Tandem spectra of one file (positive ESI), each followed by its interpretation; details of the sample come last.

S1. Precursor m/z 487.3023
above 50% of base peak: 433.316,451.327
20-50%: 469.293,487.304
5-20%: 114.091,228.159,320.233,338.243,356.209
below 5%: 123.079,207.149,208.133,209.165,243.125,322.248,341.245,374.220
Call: Mass differences fit H2O to 469.293, HCl to 451.327. Small ions: 114.091 C6H12NO+. Ranked ion formulas (unconfirmed): C24H44ClN4O4+ (score 0.13, explains 100%). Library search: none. RT 7.0 min.

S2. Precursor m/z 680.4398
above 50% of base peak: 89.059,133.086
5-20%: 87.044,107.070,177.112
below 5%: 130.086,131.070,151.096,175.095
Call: C30H66NO15+; most likely C30H62O15 as [M+NH4]+. No structure assigned. Class: Organooxygen compounds. RT 7.0 min.
Candidates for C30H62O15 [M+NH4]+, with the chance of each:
CCOCCOCCOCCOCCOCCOCCOCCOCCOCCOCCOCCOCCOCCOCCO (43%)
OCCOCCOCCOCCOCCOCCOCCCCOCCOCCOCCOCCOCCOCCOCCO (17%)
none of these (40%)
Peaks:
177.112 C8H17O4+
133.086 C6H13O3+
131.070 C6H11O3+
107.070 C4H11O3+
89.059 C4H9O2+
87.044 C4H7O2+

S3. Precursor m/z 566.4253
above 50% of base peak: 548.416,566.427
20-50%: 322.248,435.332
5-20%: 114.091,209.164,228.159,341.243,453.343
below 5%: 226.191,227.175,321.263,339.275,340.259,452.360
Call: [M+H]+ of C30H55N5O5; best candidate, uncertain: O=C1CCCCCNC(=O)CCCCCNC(=O)CCCCCNC(=O)CCCCCNC(=O)CCCCCN1. RT 7.0 min.
Candidates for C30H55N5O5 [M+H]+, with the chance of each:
O=C1CCCCCNC(=O)CCCCCNC(=O)CCCCCNC(=O)CCCCCNC(=O)CCCCCN1 (57%)
none of these (43%)
Peaks:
566.427 C30H56N5O5+ (precursor)
548.416 C30H54N5O4+ loss of H2O
453.343 C24H45N4O4+
435.332 C24H43N4O3+
341.243 C18H33N2O4+
340.259 C18H34N3O3+
339.275 C18H35N4O2+
322.248 C18H32N3O2+
228.159 C12H22NO3+
209.164 C12H21N2O+
114.091 C6H12NO+

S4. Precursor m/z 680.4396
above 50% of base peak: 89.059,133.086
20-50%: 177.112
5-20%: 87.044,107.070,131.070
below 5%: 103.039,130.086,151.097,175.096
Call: C30H66NO15+; most likely C30H62O15 as [M+NH4]+. No structure assigned. Class: Organooxygen compounds. RT 7.0 min.
Candidates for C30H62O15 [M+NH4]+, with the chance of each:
CCOCCOCCOCCOCCOCCOCCOCCOCCOCCOCCOCCOCCOCCOCCO (43%)
OCCOCCOCCOCCOCCOCCOCCCCOCCOCCOCCOCCOCCOCCOCCO (17%)
none of these (40%)
Peaks:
177.112 C8H17O4+
133.086 C6H13O3+
131.070 C6H11O3+
107.070 C4H11O3+
89.059 C4H9O2+
87.044 C4H7O2+

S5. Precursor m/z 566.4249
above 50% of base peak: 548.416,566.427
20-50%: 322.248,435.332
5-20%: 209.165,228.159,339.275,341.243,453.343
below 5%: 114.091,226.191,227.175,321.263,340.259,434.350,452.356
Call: [M+H]+ of C30H55N5O5; best candidate, uncertain: O=C1CCCCCNC(=O)CCCCCNC(=O)CCCCCNC(=O)CCCCCNC(=O)CCCCCN1. RT 7.0 min.
Candidates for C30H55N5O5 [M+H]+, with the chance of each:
O=C1CCCCCNC(=O)CCCCCNC(=O)CCCCCNC(=O)CCCCCNC(=O)CCCCCN1 (57%)
none of these (43%)
Peaks:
566.427 C30H56N5O5+ (precursor)
548.416 C30H54N5O4+ loss of H2O
453.343 C24H45N4O4+
435.332 C24H43N4O3+
341.243 C18H33N2O4+
340.259 C18H34N3O3+
339.275 C18H35N4O2+
322.248 C18H32N3O2+
228.159 C12H22NO3+
226.191 C12H24N3O+
209.165 C12H21N2O+
114.091 C6H12NO+

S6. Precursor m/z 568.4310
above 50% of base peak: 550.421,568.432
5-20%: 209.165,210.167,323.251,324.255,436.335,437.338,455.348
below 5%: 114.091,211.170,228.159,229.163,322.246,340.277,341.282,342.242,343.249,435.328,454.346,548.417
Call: Tentative composition C30H56N5O5+. What was isolated is the M+2 isotope of that ion. RT 7.1 min.

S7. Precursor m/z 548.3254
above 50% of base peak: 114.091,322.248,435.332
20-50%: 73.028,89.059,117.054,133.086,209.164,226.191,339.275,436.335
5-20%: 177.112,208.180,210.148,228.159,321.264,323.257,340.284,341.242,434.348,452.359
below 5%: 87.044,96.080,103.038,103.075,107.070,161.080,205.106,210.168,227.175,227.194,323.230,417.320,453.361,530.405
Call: Tentative composition C23H50NO13+. RT 7.1 min.

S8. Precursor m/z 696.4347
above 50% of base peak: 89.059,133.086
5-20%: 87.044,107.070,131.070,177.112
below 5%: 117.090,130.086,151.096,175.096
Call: Likely HO-PEG15-OH, OCCOCCOCCOCCOCCOCCOCCOCCOCCOCCOCCOCCOCCOCCOCCO (C30H62O16, [M+NH4]+). Class: Organooxygen compounds. RT 7.1 min.
Candidates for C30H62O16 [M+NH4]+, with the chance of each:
HO-PEG15-OH, OCCOCCOCCOCCOCCOCCOCCOCCOCCOCCOCCOCCOCCOCCOCCO (89%)
none of these (11%)
Peaks:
177.112 C8H17O4+ (piece *CCOCCOCCOCCO)
133.086 C6H13O3+ (piece *CCOCCOCCO)
131.070 C6H11O3+
107.070 C4H11O3+ (piece *OCCOCCO)
89.059 C4H9O2+ (piece *CCOCCO)
87.044 C4H7O2+

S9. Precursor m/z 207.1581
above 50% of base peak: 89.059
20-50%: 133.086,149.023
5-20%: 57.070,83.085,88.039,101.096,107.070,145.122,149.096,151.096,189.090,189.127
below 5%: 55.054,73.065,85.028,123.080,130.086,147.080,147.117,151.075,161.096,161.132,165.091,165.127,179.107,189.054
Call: [M+H]+ of C10H22O4; best candidate, uncertain: Triethylene glycol monobutyl ether, CCCCOCCOCCOCCO. Class: Organooxygen compounds. RT 7.1 min.
Candidates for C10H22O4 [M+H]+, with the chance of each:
Triethylene glycol monobutyl ether, CCCCOCCOCCOCCO (63%)
none of these (37%)
Peaks:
151.096 C6H15O4+ loss of C4H8
145.122 C8H17O2+ loss of C2H6O2
133.086 C6H13O3+ loss of C4H10O
107.070 C4H11O3+
101.096 C6H13O+
89.059 C4H9O2+
83.085 C6H11+
57.070 C4H9+
55.054 C4H7+

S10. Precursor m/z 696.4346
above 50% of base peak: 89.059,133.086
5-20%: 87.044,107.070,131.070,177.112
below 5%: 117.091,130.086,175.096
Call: Likely HO-PEG15-OH, OCCOCCOCCOCCOCCOCCOCCOCCOCCOCCOCCOCCOCCOCCOCCO (C30H62O16, [M+NH4]+). Class: Organooxygen compounds. RT 7.1 min.
Candidates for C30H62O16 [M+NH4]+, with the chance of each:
HO-PEG15-OH, OCCOCCOCCOCCOCCOCCOCCOCCOCCOCCOCCOCCOCCOCCOCCO (89%)
none of these (11%)
Peaks:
177.112 C8H17O4+ (piece *CCOCCOCCOCCO)
133.086 C6H13O3+ (piece *CCOCCOCCO)
131.070 C6H11O3+
107.070 C4H11O3+ (piece *OCCOCCO)
89.059 C4H9O2+ (piece *CCOCCO)
87.044 C4H7O2+

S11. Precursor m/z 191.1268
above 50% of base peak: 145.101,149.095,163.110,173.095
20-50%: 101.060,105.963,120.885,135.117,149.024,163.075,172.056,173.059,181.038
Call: Tentative composition C9H19O4+. The call may need more than this one scan. RT 7.2 min.

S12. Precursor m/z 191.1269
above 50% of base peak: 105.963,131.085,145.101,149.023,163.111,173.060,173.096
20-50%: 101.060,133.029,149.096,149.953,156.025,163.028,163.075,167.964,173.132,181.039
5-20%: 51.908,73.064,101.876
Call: Tentative composition C9H19O4+. The call may need more than this one scan. RT 7.2 min.

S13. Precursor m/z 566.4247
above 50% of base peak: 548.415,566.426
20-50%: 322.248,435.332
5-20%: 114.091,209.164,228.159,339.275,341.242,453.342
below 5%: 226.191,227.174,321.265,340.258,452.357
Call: [M+H]+ of C30H55N5O5; best candidate, uncertain: O=C1CCCCCNC(=O)CCCCCNC(=O)CCCCCNC(=O)CCCCCNC(=O)CCCCCN1. RT 7.2 min.
Candidates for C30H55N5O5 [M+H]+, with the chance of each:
O=C1CCCCCNC(=O)CCCCCNC(=O)CCCCCNC(=O)CCCCCNC(=O)CCCCCN1 (57%)
none of these (43%)
Peaks:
566.426 C30H56N5O5+ (precursor)
548.415 C30H54N5O4+ loss of H2O
453.342 C24H45N4O4+
435.332 C24H43N4O3+
341.242 C18H33N2O4+
340.258 C18H34N3O3+
339.275 C18H35N4O2+
322.248 C18H32N3O2+
228.159 C12H22NO3+
209.164 C12H21N2O+
114.091 C6H12NO+

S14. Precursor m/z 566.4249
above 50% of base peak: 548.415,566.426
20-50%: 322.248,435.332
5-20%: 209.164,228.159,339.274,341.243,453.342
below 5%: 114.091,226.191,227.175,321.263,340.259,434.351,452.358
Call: [M+H]+ of C30H55N5O5; best candidate, uncertain: O=C1CCCCCNC(=O)CCCCCNC(=O)CCCCCNC(=O)CCCCCNC(=O)CCCCCN1. RT 7.2 min.
Candidates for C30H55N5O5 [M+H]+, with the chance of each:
O=C1CCCCCNC(=O)CCCCCNC(=O)CCCCCNC(=O)CCCCCNC(=O)CCCCCN1 (57%)
none of these (43%)
Peaks:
566.426 C30H56N5O5+ (precursor)
548.415 C30H54N5O4+ loss of H2O
453.342 C24H45N4O4+
435.332 C24H43N4O3+
341.243 C18H33N2O4+
340.259 C18H34N3O3+
339.274 C18H35N4O2+
322.248 C18H32N3O2+
228.159 C12H22NO3+
209.164 C12H21N2O+
114.091 C6H12NO+

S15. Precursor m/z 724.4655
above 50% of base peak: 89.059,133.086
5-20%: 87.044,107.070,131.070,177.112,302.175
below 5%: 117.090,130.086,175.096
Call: Tentative composition C32H70NO16+. RT 7.2 min.
Candidates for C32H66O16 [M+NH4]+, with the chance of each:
OCCOCCOCCOCCOCCOCCOCCOCCCCOCCOCCOCCOCCOCCOCCOCCO (in silico) (11%)
CCOCCOCCOCCOCCOCCOCCOCCOCCOCCOCCOCCOCCOCCOCCOCCO (4%)
none of these (85%)
Peaks:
302.175 C18H24NO3+
177.112 C8H17O4+
133.086 C6H13O3+
131.070 C6H11O3+
107.070 C4H11O3+
89.059 C4H9O2+
87.044 C4H7O2+

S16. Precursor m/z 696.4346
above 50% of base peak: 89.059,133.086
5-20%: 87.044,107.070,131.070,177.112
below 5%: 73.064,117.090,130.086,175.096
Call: Likely HO-PEG15-OH, OCCOCCOCCOCCOCCOCCOCCOCCOCCOCCOCCOCCOCCOCCOCCO (C30H62O16, [M+NH4]+). Class: Organooxygen compounds. RT 7.3 min.
Candidates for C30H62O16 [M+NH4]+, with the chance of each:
HO-PEG15-OH, OCCOCCOCCOCCOCCOCCOCCOCCOCCOCCOCCOCCOCCOCCOCCO (89%)
none of these (11%)
Peaks:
177.112 C8H17O4+ (piece *CCOCCOCCOCCO)
133.086 C6H13O3+ (piece *CCOCCOCCO)
131.070 C6H11O3+
107.070 C4H11O3+ (piece *OCCOCCO)
89.059 C4H9O2+ (piece *CCOCCO)
87.044 C4H7O2+

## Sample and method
Source given for the study: environmental samples
Acquired on: LTQ Orbitrap Elite
Sample: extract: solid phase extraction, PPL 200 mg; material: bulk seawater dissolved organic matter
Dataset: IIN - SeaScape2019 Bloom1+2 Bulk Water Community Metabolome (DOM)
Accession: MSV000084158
